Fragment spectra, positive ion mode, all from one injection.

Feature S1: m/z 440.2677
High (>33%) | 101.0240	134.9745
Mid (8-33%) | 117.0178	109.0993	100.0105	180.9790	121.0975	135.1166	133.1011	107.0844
Tentatively Docusate, CCCCC(CC)COC(=O)CC(C(=O)OCC(CC)CCCC)S(=O)(=O)O (C20H38O7S, [M+NH4]+). It comes off at 35.0 min.
Annotated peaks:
  135.1166 C10H15+
  134.9745 C3H3O4S+
  133.1011 C10H13+
  117.0178 C4H5O4+
  101.0240 C4H5O3+
Structure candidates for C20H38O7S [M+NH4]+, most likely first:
  0.60 Docusate, CCCCC(CC)COC(=O)CC(C(=O)OCC(CC)CCCC)S(=O)(=O)O
  0.40 not listed

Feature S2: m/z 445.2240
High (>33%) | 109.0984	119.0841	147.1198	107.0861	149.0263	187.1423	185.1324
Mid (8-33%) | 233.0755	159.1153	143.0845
Tentative composition C25H33O7+. A better scan would help confirm this. Some main peaks are unassigned, so the spectrum may be mixed. It comes off at 34.8 min.

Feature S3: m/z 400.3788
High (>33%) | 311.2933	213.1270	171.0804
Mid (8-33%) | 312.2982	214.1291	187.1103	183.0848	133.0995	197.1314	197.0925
Tentative composition C24H50NO3+. It comes off at 35.5 min.

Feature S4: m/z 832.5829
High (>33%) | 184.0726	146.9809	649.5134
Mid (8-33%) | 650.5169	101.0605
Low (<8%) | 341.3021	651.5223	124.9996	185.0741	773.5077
Tentative composition C46H84NNaO8P+. Likely class: Glycerophospholipids. It comes off at 36.0 min.
Annotated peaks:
  773.5077 C43H75NaO8P+ loss of C3H9N
  146.9809 C2H5NaO4P+
  101.0605 C5H9O2+

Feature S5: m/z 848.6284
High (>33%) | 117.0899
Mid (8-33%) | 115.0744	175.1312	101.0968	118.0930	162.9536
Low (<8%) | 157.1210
The ion is C42H90NO15+. It comes off at 35.2 min.

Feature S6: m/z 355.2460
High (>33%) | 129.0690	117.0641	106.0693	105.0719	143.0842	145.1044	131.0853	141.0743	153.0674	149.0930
Tentative composition C20H35O5+. A better scan would help confirm this. Some main peaks are unassigned, so the spectrum may be mixed. It comes off at 28.2 min.

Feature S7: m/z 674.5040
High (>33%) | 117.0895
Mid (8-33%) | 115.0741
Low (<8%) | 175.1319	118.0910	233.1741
The ion is C33H72NO12+. Some main peaks are unassigned, so the spectrum may be mixed. It comes off at 34.5 min.

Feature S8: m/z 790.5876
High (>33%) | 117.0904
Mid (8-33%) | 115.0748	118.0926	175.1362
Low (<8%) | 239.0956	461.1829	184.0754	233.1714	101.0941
[M+NH4]+ of C39H80O14, probably CC(O)COC(C)COC(C)COC(C)COC(C)COC(C)COC(C)COC(C)COC(C)COC(C)COC(C)COC(C)COC(C)CO. Likely class: Organooxygen compounds. It comes off at 35.0 min.
Annotated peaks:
  184.0754 C12H10NO+
  117.0904 C6H13O2+
  115.0748 C6H11O2+
Structure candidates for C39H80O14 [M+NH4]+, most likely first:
  0.71 CC(O)COC(C)COC(C)COC(C)COC(C)COC(C)COC(C)COC(C)COC(C)COC(C)COC(C)COC(C)COC(C)CO
  0.29 not listed

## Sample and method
Sample origin: Homo sapiens
Mass spectrometer: 6530 QTOF
Sample metadata: time: 2 h
Dataset: sildenafil human invitro metabolites as time
